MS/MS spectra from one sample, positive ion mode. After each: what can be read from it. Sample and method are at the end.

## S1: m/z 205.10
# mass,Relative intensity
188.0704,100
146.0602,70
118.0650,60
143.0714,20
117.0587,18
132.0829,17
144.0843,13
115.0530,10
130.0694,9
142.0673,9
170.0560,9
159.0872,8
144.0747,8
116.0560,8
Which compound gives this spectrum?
No confident match or formula. RT = 398 s

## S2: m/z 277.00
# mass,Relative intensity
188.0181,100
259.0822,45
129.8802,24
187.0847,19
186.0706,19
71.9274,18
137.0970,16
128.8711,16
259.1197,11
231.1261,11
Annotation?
Reads as inorganic or metal-containing ion. This scan alone may not settle the call. RT = 398 s

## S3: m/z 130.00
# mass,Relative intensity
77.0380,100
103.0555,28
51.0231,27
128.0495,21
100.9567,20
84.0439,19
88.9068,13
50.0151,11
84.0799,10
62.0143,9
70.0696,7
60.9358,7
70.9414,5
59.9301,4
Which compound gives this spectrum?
Reads as inorganic or metal-containing ion. This scan alone may not settle the call. RT = 398 s

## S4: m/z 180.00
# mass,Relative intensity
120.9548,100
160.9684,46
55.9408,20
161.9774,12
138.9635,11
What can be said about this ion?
Reads as inorganic or metal-containing ion. This scan alone may not settle the call. RT = 398 s

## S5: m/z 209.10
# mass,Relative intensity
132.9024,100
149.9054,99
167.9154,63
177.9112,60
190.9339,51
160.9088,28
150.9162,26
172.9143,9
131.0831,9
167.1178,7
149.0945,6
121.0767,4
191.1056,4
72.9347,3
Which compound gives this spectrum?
Reads as inorganic or metal-containing ion. RT = 398 s

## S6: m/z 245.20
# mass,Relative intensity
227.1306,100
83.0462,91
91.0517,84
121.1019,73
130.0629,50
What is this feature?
Reads as inorganic or metal-containing ion. This scan alone may not settle the call. RT = 399 s

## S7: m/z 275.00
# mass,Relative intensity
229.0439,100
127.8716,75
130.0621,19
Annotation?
Reads as inorganic or metal-containing ion. This scan alone may not settle the call. RT = 399 s

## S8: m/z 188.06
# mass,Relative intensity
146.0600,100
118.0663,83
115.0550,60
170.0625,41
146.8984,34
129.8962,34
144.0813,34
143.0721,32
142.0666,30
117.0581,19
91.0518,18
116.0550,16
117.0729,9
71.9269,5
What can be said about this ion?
Reads as inorganic or metal-containing ion. This scan alone may not settle the call. RT = 399 s

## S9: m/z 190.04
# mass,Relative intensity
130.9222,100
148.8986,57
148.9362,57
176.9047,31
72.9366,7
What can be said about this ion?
Reads as inorganic or metal-containing ion. This scan alone may not settle the call. RT = 399 s

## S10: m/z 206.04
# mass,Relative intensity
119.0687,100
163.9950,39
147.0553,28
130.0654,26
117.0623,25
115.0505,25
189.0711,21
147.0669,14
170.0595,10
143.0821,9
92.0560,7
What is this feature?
Small ions: 130.0654 C9H8N+. RT = 399 s

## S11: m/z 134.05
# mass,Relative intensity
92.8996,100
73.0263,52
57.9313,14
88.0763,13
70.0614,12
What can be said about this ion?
Reads as inorganic or metal-containing ion. This scan alone may not settle the call. RT = 400 s

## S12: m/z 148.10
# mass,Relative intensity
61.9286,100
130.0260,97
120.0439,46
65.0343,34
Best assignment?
Reads as inorganic or metal-containing ion. This scan alone may not settle the call. RT = 400 s

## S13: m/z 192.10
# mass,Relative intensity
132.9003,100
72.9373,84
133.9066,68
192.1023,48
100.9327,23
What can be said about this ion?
Reads as inorganic or metal-containing ion. RT = 400 s

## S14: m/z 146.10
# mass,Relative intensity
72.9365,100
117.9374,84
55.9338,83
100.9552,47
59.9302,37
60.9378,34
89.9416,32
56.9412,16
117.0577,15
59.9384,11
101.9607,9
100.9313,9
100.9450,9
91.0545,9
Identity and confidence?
Reads as inorganic or metal-containing ion. RT = 400 s

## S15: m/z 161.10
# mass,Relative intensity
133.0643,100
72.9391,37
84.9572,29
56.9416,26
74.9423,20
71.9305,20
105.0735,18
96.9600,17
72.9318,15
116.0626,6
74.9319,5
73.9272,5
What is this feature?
Reads as inorganic or metal-containing ion. This scan alone may not settle the call. RT = 400 s

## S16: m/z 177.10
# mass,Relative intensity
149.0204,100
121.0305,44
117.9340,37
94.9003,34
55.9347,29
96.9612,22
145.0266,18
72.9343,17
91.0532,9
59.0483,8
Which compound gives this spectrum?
Reads as inorganic or metal-containing ion. This scan alone may not settle the call. RT = 400 s

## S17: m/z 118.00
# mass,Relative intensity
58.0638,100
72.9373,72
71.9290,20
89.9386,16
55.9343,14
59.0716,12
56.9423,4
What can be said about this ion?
Reads as inorganic or metal-containing ion. RT = 400 s

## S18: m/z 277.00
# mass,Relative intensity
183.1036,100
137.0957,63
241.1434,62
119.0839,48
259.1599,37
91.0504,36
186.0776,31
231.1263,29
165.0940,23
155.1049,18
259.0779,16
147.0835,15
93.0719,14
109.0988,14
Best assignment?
Reads as inorganic or metal-containing ion. This scan alone may not settle the call. RT = 401 s

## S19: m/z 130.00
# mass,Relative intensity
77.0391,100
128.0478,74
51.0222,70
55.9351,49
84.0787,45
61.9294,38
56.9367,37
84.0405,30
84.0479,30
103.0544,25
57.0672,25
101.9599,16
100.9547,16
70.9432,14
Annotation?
Reads as inorganic or metal-containing ion. This scan alone may not settle the call. RT = 401 s

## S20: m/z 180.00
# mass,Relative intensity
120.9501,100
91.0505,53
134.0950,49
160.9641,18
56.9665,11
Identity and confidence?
Reads as inorganic or metal-containing ion. This scan alone may not settle the call. RT = 401 s

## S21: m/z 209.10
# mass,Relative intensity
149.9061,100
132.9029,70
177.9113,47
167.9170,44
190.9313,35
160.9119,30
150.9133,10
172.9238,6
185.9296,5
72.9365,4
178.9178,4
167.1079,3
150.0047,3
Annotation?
Reads as inorganic or metal-containing ion. RT = 401 s

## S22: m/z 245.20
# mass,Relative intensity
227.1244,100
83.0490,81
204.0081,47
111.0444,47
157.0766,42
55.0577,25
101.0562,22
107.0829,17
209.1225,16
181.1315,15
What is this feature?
Reads as inorganic or metal-containing ion. This scan alone may not settle the call. RT = 401 s

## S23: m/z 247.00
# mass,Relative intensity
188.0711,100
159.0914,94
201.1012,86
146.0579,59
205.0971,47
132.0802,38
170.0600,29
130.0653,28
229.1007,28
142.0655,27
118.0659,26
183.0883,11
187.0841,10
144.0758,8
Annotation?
Unknown. RT = 401 s

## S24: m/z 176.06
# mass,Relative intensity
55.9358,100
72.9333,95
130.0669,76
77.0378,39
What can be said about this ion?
Reads as inorganic or metal-containing ion. This scan alone may not settle the call. RT = 402 s

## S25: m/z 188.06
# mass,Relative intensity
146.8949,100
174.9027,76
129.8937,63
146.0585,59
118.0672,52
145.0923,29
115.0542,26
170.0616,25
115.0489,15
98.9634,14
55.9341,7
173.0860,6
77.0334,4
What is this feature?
Reads as inorganic or metal-containing ion. This scan alone may not settle the call. RT = 402 s

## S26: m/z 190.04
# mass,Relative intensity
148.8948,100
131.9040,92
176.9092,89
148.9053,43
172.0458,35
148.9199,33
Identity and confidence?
Reads as inorganic or metal-containing ion. This scan alone may not settle the call. RT = 402 s

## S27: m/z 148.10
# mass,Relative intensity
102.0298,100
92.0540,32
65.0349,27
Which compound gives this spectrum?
Reads as inorganic or metal-containing ion. This scan alone may not settle the call. RT = 402 s

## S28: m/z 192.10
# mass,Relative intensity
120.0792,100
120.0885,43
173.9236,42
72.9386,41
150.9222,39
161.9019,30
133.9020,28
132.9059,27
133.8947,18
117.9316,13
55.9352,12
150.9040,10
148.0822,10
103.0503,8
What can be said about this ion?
Reads as inorganic or metal-containing ion. This scan alone may not settle the call. The spectrum may be mixed. RT = 402 s

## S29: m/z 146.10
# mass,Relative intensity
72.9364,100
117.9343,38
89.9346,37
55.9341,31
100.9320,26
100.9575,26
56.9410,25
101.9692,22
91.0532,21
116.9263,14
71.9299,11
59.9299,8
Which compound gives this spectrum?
Reads as inorganic or metal-containing ion. RT = 403 s

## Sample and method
Source: Mus musculus
Instrument: ABI Sciex 5600 TripleTOF
Preparation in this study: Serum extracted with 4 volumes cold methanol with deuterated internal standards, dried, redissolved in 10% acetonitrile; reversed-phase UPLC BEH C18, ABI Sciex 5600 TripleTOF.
Genotype: Ahr heterozygous (Ahr+/-)
Treatment: none (chow diet)
Material: serum
Sample: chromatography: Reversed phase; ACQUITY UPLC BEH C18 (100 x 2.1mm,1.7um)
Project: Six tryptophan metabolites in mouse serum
